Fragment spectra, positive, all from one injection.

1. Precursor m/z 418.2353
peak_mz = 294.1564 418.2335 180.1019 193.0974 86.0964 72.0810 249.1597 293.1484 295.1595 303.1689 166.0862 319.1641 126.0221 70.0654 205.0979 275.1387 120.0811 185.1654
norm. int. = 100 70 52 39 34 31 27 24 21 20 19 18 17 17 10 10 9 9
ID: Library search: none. No formula scored well. Small ions: 120.0811 C8H10N+, 86.0964 C5H12N+, 72.0810 C4H10N+, 70.0654 C4H8N+. Eluted at 2.8 min.

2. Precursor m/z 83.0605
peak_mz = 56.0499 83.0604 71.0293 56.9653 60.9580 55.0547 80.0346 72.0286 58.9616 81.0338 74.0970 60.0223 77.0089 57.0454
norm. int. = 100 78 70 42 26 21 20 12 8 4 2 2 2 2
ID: Composition C4H7N2+; not identified further. This scan alone may not settle the call. Eluted at 2.9 min.

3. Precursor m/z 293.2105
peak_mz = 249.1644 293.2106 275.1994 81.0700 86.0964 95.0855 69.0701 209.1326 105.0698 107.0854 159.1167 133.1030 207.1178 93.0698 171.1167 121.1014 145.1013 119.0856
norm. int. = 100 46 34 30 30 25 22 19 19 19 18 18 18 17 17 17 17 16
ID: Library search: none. No formula scored well. Losses from the precursor: H2O to 275.1994. Small ions: 159.1167 C12H15+, 145.1013 C11H13+, 121.1014 C9H13+, 119.0856 C9H11+, 107.0854 C8H11+, 105.0698 C8H9+, 95.0855 C7H11+, 93.0698 C7H9+, 86.0964 C5H12N+, 81.0700 C6H9+, 69.0701 C5H9+. Eluted at 2.9 min.

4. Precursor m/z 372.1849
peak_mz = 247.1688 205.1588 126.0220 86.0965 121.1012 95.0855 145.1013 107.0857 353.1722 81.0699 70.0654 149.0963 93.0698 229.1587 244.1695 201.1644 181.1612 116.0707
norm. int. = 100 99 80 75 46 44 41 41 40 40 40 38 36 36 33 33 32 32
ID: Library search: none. Tentative formulas, best first: C18H30NO5S+, score 0.14. Small ions: 145.1013 C11H13+, 121.1012 C9H13+, 116.0707 C5H10NO2+, 107.0857 C8H11+, 95.0855 C7H11+, 93.0698 C7H9+, 86.0965 C5H12N+, 81.0699 C6H9+, 70.0654 C4H8N+. Eluted at 2.9 min.

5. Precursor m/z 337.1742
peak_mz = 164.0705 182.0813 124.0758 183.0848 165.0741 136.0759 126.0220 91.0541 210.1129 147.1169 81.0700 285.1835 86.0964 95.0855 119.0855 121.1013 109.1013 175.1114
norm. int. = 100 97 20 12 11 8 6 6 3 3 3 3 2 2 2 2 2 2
annotation = [C9H10NO2+] [C9H12NO3+] [C7H10NO+] - - [C8H10NO+] - [C7H7+] - - - - - - - - - -
ID: Likely formula C17H24N2O5 ([M+H]+, ion C17H25N2O5+). This scan alone may not settle the call. Eluted at 2.9 min.

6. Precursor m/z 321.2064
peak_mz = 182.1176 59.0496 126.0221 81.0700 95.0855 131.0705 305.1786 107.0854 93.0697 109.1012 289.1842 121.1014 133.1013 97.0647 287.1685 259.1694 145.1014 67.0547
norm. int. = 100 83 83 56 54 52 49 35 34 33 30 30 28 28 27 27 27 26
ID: Ion formula probably C19H29O4+. Eluted at 3.0 min.

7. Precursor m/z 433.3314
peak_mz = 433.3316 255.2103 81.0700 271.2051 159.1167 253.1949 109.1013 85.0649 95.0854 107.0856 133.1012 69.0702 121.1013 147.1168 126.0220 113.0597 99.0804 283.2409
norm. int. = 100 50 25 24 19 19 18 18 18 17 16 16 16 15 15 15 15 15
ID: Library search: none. No formula scored well. Small ions: 159.1167 C12H15+, 147.1168 C11H15+, 133.1012 C10H13+, 121.1013 C9H13+, 109.1013 C8H13+, 107.0856 C8H11+, 95.0854 C7H11+, 81.0700 C6H9+, 69.0702 C5H9+. Eluted at 3.0 min.

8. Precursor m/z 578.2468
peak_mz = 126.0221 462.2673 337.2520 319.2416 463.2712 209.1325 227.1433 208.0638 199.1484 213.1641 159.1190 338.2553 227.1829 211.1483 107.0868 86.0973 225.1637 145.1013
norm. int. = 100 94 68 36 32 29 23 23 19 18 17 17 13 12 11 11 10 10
annotation = [C2H8NO3S+] - [C24H33O+] [C24H31+] - [C16H17+] [C16H19O+] [C7H14NO4S+] [C15H19+] [C16H21+] [C9H19S+] - [C14H27S+] [C16H19+] [C8H11+] [C5H12N+] [C17H21+] [C11H13+]
ID: [M+H-H2O]+ of C26H45NO10S2; a weak lead is 3-Sulfocholyltaurine, CC(CCC(=O)NCCS(=O)(=O)O)C1CCC2C3C(O)CC4CC(OS(=O)(=O)O)CCC4(C)C3CC(O)C12C or something close to it. Class: Steroids and steroid derivatives. Eluted at 3.0 min.
Possible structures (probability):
3-Sulfocholyltaurine, CC(CCC(=O)NCCS(=O)(=O)O)C1CCC2C3C(O)CC4CC(OS(=O)(=O)O)CCC4(C)C3CC(O)C12C as [M+H-H2O]+ (0.20)
CC(CCC(=O)NCCS(=O)(=O)O)C1CCC2C3C(OS(=O)(=O)O)CC4CC(O)CCC4(C)C3CC(O)C12C as [M+H-H2O]+ (0.07)
CC(CCC(=O)NCCS(=O)(=O)O)C1CCC2C3C(O)C=C4CC(OS(=O)(=O)O)CCC4(C)C3CCC12C as [M+H]+ (0.06)
not listed (0.67)

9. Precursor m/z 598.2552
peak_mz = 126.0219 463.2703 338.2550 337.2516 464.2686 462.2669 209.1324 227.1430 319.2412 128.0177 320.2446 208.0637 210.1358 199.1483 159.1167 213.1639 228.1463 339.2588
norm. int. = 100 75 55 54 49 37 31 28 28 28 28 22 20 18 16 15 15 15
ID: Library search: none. No formula scored well. Small ions: 159.1167 C12H15+. Eluted at 3.0 min.

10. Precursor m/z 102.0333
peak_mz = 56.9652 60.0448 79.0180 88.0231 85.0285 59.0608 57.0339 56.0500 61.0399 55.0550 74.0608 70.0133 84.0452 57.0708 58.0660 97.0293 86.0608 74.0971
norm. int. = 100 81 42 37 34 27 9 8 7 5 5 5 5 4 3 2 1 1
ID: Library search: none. No formula scored well. Small ions: 57.0339 C3H5O+. Eluted at 3.1 min.

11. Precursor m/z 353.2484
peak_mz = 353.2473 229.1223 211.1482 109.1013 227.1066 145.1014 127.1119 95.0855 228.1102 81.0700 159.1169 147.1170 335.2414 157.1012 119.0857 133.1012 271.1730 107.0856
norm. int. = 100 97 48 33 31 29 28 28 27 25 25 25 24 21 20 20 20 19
annotation = [C24H33O2+ precursor] [C15H17O2+] [C16H19+] [C8H13+] [C15H15O2+] [C11H13+] [C8H15O+] [C7H11+] - [C6H9+] [C12H15+] [C11H15+] - [C12H13+] [C9H11+] [C10H13+] - [C8H11+]
ID: Ion formula probably C24H33O2+. May be an in-source fragment. Eluted at 3.1 min.

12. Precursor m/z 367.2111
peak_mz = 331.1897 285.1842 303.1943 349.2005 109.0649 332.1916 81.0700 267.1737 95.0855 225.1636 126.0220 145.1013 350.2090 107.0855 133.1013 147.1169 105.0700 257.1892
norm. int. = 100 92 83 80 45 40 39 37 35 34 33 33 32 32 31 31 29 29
annotation = [C20H27O4+ (2 H2O lost)] [C19H25O2+ (CH6O4 lost)] [C19H27O3+ (CH2O2 + H2O lost)] [C20H29O5+ (H2O lost)] [C7H9O+] - [C6H9+] [C19H23O+] [C7H11+] [C17H21+] - [C11H13+] [C20H30O5+•] [C8H11+] [C10H13+] [C11H15+] [C8H9+] [C18H25O+]
ID: Likely formula C20H30O6 ([M+H]+, ion C20H31O6+). Eluted at 3.1 min.

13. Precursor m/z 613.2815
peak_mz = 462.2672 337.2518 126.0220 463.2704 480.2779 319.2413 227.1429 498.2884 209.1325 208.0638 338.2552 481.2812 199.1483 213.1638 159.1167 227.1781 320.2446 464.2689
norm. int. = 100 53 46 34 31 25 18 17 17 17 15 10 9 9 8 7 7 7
annotation = - - [C2H8NO3S+] - - - [C16H19O+] [C23H48NO6S2+] - [C7H14NO4S+] - - [C15H19+] [C16H21+] [C12H15+] [C17H23+] - -
ID: [M+NH4]+ of C26H45NO10S2; a weak lead is 3-Sulfocholyltaurine, CC(CCC(=O)NCCS(=O)(=O)O)C1CCC2C3C(O)CC4CC(OS(=O)(=O)O)CCC4(C)C3CC(O)C12C or something close to it. Class: Steroids and steroid derivatives. Eluted at 3.2 min.
Possible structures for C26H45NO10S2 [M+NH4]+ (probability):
3-Sulfocholyltaurine, CC(CCC(=O)NCCS(=O)(=O)O)C1CCC2C3C(O)CC4CC(OS(=O)(=O)O)CCC4(C)C3CC(O)C12C (0.28)
CC(CCC(=O)NCCS(=O)(=O)O)C1CCC2C3C(OS(=O)(=O)O)CC4CC(O)CCC4(C)C3CC(O)C12C (0.14)
CC(CCC(=O)NCCS(=O)(=O)O)C1CCC2C3C(O)CC4CC(O)CCC4(C)C3CC(OS(=O)(=O)O)C12C (in silico) (0.03)
not listed (0.55)

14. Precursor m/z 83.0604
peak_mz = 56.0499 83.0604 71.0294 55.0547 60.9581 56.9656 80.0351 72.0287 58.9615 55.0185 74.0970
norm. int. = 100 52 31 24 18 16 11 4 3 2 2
annotation = [C3H6N+ (HCN lost)] [C4H7N2+ precursor] - - - - - - - - -
ID: Tentatively Fomepizole, Cc1cn[nH]c1 (C4H6N2, [M+H]+). Class: Azoles. Eluted at 3.2 min.
Possible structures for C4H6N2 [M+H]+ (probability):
Fomepizole, Cc1cn[nH]c1 (0.67)
4-methylimidazole, Cc1cnc[nH]1 (0.07)
not listed (0.26)

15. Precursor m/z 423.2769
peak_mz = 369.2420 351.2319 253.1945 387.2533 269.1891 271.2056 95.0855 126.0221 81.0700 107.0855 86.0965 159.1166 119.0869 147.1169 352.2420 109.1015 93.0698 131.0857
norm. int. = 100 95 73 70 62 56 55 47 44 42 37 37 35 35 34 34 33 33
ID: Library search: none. No formula scored well. Small ions: 159.1166 C12H15+, 147.1169 C11H15+, 131.0857 C10H11+, 109.1015 C8H13+, 107.0855 C8H11+, 95.0855 C7H11+, 93.0698 C7H9+, 86.0965 C5H12N+, 81.0700 C6H9+. Eluted at 3.2 min.

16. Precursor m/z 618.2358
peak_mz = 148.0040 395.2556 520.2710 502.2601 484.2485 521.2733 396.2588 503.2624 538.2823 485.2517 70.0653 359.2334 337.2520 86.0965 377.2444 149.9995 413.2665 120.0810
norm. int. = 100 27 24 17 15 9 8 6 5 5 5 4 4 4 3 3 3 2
annotation = - - [C26H43NNaO6S+ (H2O4S lost)] - - - - - [C26H45NNaO7S+ (SO3 lost)] - [C4H8N+] - - [C5H12N+] - - - -
ID: [M+Na]+ of C26H45NO10S2; a weak lead is 3-Sulfocholyltaurine, CC(CCC(=O)NCCS(=O)(=O)O)C1CCC2C3C(O)CC4CC(OS(=O)(=O)O)CCC4(C)C3CC(O)C12C or something close to it. Class: Steroids and steroid derivatives. Eluted at 3.2 min.
Possible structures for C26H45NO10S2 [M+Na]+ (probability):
3-Sulfocholyltaurine, CC(CCC(=O)NCCS(=O)(=O)O)C1CCC2C3C(O)CC4CC(OS(=O)(=O)O)CCC4(C)C3CC(O)C12C (0.14)
CC(CCC(=O)NCCS(=O)(=O)O)C1CCC2C3C(OS(=O)(=O)O)CC4CC(O)CCC4(C)C3CC(O)C12C (0.09)
CC(CCC(=O)NCCS(=O)(=O)O)C1CCC2C3C(OS(=O)(=O)O)C(O)C4CC(O)CCC4(C)C3CCC12C (0.07)
not listed (0.70)

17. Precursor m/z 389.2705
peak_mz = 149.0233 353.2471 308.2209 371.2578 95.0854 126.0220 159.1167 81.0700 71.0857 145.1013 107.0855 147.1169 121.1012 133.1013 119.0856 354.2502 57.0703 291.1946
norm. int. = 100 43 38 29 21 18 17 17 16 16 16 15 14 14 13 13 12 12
annotation = [C8H5O3+] [C24H33O2+ (2 H2O lost)] - [C24H35O3+ (H2O lost)] [C7H11+] - [C12H15+] [C6H9+] [C5H11+] [C11H13+] [C8H11+] [C11H15+] [C9H13+] [C10H13+] [C9H11+] - [C4H9+] [C18H27O3+ (C6H10O lost)]
ID: Likely formula C24H36O4 ([M+H]+, ion C24H37O4+). Eluted at 3.2 min.
Possible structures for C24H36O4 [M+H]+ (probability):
3,12-Diketocholanic acid, CC(CCC(=O)O)C1CCC2C3CCC4CC(=O)CCC4(C)C3CC(=O)C12C (0.06)
CC(=O)OC1CCC2(C)C(CC=C3C2CCC2(C)C3CCC2C(C)C(=O)O)C1 (0.06)
not listed (0.88)

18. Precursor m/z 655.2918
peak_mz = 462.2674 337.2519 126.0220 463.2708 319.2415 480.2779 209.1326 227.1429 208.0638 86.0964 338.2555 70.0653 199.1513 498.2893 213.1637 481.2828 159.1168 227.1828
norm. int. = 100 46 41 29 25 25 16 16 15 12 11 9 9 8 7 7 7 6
annotation = - - [C2H8NO3S+] - - - - [C16H19O+] [C7H14NO4S+] [C5H12N+] - [C4H8N+] [C12H23S+] - [C16H21+] - [C12H15+] [C14H27S+]
ID: Likely formula C28H47NO11S2 ([M+NH4]+, ion C28H51N2O11S2+). Class: Steroids and steroid derivatives. Eluted at 3.3 min.

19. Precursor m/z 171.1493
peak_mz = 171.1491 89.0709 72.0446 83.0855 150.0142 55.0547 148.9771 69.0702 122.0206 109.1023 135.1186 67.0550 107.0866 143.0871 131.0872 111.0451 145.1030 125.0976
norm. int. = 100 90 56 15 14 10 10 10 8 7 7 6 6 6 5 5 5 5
annotation = [C9H19N2O+ precursor] [C3H9N2O+ (C6H10 lost)] [C3H6NO+ (C6H13N lost)] [C6H11+ (C3H8N2O lost)] - [C4H7+] - [C5H9+] - [C8H13+ (CH6N2O lost)] - [C5H7+] [C8H11+ (CH8N2O lost)] - - - - -
ID: Tentatively 3-Cyclohexyl-1,1-dimethylurea, CN(C)C(=O)NC1CCCCC1 (C9H18N2O, [M+H]+). Eluted at 3.3 min.
Possible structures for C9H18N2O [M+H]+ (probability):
3-Cyclohexyl-1,1-dimethylurea, CN(C)C(=O)NC1CCCCC1 (0.61)
not listed (0.39)

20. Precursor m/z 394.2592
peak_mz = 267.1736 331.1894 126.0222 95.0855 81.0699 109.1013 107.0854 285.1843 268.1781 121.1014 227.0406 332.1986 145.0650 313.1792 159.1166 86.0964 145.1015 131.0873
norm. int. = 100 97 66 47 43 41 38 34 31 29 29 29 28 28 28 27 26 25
annotation = [C19H23O+] [C20H27O4+ (C2H9NO lost)] - [C7H11+] [C6H9+] [C8H13+] [C8H11+] [C19H25O2+] - [C9H13+] - [C20H28O4+•] [C10H9O+] [C20H25O3+ (C2H11NO2 lost)] [C12H15+] - [C11H13+] -
ID: Ion formula probably C22H36NO5+. Eluted at 3.3 min.

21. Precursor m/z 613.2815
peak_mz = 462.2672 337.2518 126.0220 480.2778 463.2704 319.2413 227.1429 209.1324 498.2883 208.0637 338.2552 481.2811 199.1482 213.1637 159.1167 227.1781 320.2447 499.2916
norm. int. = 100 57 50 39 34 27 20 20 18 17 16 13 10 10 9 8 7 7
annotation = - - [C2H8NO3S+] - - - [C16H19O+] - [C23H48NO6S2+] [C7H14NO4S+] - - [C15H19+] [C16H21+] [C12H15+] [C17H23+] - -
ID: [M+NH4]+ of C26H45NO10S2; a weak lead is 3-Sulfocholyltaurine, CC(CCC(=O)NCCS(=O)(=O)O)C1CCC2C3C(O)CC4CC(OS(=O)(=O)O)CCC4(C)C3CC(O)C12C or something close to it. Class: Steroids and steroid derivatives. Eluted at 3.4 min.
Possible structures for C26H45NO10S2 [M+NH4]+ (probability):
3-Sulfocholyltaurine, CC(CCC(=O)NCCS(=O)(=O)O)C1CCC2C3C(O)CC4CC(OS(=O)(=O)O)CCC4(C)C3CC(O)C12C (0.28)
CC(CCC(=O)NCCS(=O)(=O)O)C1CCC2C3C(OS(=O)(=O)O)CC4CC(O)CCC4(C)C3CC(O)C12C (0.14)
CC(CCC(=O)NCCS(=O)(=O)O)C1CCC2C3C(O)CC4CC(O)CCC4(C)C3CC(OS(=O)(=O)O)C12C (in silico) (0.03)
not listed (0.55)

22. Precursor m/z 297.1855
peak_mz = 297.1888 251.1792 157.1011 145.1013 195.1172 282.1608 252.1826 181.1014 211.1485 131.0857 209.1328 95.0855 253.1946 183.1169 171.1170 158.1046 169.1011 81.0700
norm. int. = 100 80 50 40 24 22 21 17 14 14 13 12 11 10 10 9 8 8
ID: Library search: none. Tentative formulas, best first: C20H25O2+, score 0.85. If C20H25O2+: peaks explained: 253.1946 C19H25+, 251.1792 C19H23+, 211.1485 C16H19+, 209.1328 C16H17+, 195.1172 C15H15+, 183.1169 C14H15+, 181.1014 C14H13+, 171.1170 C13H15+, 169.1011 C13H13+, 157.1011 C12H13+, 145.1013 C11H13+, 131.0857 C10H11+, 95.0855 C7H11+, 81.0700 C6H9+. Losses from the precursor: CO2 to 253.1946, CH2O2 to 251.1792. Eluted at 3.4 min.

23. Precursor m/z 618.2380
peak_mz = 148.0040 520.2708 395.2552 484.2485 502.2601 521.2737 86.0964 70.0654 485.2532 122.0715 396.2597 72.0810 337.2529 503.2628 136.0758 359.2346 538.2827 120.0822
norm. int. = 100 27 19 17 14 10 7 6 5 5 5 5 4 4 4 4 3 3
annotation = - [C26H43NNaO6S+ (H2O4S lost)] - - - - [C5H12N+] [C4H8N+] - - - [C4H10N+] - - - - - -
ID: [M+Na]+ of C26H45NO10S2; a weak lead is 3-Sulfocholyltaurine, CC(CCC(=O)NCCS(=O)(=O)O)C1CCC2C3C(O)CC4CC(OS(=O)(=O)O)CCC4(C)C3CC(O)C12C or something close to it. Class: Steroids and steroid derivatives. Eluted at 3.4 min.
Possible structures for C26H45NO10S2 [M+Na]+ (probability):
3-Sulfocholyltaurine, CC(CCC(=O)NCCS(=O)(=O)O)C1CCC2C3C(O)CC4CC(OS(=O)(=O)O)CCC4(C)C3CC(O)C12C (0.14)
CC(CCC(=O)NCCS(=O)(=O)O)C1CCC2C3C(OS(=O)(=O)O)CC4CC(O)CCC4(C)C3CC(O)C12C (0.09)
CC(CCC(=O)NCCS(=O)(=O)O)C1CCC2C3C(OS(=O)(=O)O)C(O)C4CC(O)CCC4(C)C3CCC12C (0.07)
not listed (0.70)

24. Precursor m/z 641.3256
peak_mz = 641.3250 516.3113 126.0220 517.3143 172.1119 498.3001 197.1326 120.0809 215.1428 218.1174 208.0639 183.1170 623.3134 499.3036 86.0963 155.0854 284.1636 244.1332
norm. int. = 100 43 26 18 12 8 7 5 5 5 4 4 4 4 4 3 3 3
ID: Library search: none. Tentative formulas, best first: C31H49N2O12+, score 0.13. Losses from the precursor: H2O to 623.3134. Small ions: 172.1119 C12H14N+, 155.0854 C12H11+, 120.0809 C8H10N+, 86.0963 C5H12N+. Eluted at 3.4 min.

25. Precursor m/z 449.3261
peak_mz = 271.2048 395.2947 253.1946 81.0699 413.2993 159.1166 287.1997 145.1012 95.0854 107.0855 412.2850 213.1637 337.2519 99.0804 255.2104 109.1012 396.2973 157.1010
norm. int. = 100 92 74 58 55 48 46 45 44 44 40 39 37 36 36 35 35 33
annotation = [C19H27O+] [C27H39O2+ (3 H2O lost)] - [C6H9+] - [C12H15+] [C19H27O2+] [C11H13+] [C7H11+] [C8H11+] - [C16H21+] [C24H33O+] [C6H11O+] [C19H27+] [C8H13+] - [C12H13+]
ID: Likely formula C27H44O5 ([M+H]+, ion C27H45O5+). Class: Steroids and steroid derivatives. Eluted at 3.5 min.

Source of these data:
Source: Mus musculus
Mass spectrometer: Q-Exactive
Preparation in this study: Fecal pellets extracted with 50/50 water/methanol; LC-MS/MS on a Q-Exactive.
Material: feces
Extract: 50/50 water/methanol
Latitude and longitude as deposited: 32.84 N, 117.26 W
Treatment: intermittent hypoxia (IHH)
Setting: In chamber
Dose: 4 weeks
Time: collection 9
Medium: high-fat diet
Genotype: LDLR knockout
Cage: 9
Data set: Mouse Fecal Metabolites
Keywords: Mouse, Fecal, Feces
